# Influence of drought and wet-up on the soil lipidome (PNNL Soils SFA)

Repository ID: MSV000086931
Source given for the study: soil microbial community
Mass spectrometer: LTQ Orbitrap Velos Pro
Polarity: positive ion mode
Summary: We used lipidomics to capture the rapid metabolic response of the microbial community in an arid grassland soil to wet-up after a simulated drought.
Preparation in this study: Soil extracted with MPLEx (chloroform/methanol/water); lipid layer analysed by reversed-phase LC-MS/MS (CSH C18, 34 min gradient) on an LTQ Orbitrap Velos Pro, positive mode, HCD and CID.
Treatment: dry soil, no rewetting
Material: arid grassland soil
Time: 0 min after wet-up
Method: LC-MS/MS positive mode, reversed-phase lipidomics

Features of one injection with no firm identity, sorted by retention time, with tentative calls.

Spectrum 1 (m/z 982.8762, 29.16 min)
strong (>30%): 627.5897 [C39H79O5+] 655.6225 [C41H83O5+] 965.9058
medium (5-30%): 599.5579 [C37H75O5+] 683.6581 [C46H85NO2+•] 685.6909 687.6653 947.8712
weak (<5%): 657.6534 659.6468
Annotation: Ion formula probably C63H116NO6+. (p = 0.83)

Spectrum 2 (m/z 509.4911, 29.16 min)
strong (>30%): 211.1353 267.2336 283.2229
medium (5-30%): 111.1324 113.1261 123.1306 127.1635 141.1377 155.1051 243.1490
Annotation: Ion formula probably C33H65O3+. A better scan would help confirm this. Some main peaks are unassigned, so the spectrum may be mixed.

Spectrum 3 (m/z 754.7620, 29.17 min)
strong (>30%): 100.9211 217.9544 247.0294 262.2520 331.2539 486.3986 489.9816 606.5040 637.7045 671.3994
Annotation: Ion formula probably C48H100NO4+. A better scan would help confirm this.

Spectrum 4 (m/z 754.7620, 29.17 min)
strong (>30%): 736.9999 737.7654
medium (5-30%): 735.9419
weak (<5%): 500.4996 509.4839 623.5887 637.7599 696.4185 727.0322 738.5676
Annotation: Ion formula probably C48H100NO4+. Another ion of the same compound would help confirm this.

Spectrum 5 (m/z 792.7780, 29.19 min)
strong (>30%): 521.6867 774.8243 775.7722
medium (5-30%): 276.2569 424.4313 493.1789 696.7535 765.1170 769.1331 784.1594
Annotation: Ion formula probably C51H102NO4+. A better scan would help confirm this.

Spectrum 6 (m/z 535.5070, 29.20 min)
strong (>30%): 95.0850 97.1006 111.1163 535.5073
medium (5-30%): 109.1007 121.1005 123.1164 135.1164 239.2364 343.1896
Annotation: Candidate ion formulas, none certain: C35H67O3+ (91% of fragment height). If C35H67O3+: fragment formulas: 239.2364 C16H31O+, 135.1164 C10H15+, 123.1164 C9H15+, 121.1005 C9H13+, 111.1163 C8H15+, 109.1007 C8H13+, 97.1006 C7H13+, 95.0850 C7H11+.

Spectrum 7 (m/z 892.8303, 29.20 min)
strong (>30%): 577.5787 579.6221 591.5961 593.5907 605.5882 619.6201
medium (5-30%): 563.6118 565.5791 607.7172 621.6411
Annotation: Ion formula probably C56H110NO6+.

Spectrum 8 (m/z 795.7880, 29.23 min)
strong (>30%): 664.7308 [C45H94NO+ loss of C5H9NO3]
medium (5-30%): 132.1377 [C7H18NO+] 288.2665 [C20H34N+] 289.2703
weak (<5%): 168.9163 259.2352 290.2827 383.1718 646.7504 676.4147
Annotation: Ion formula probably C50H103N2O4+. Another ion of the same compound would help confirm this. (p = 0.61)
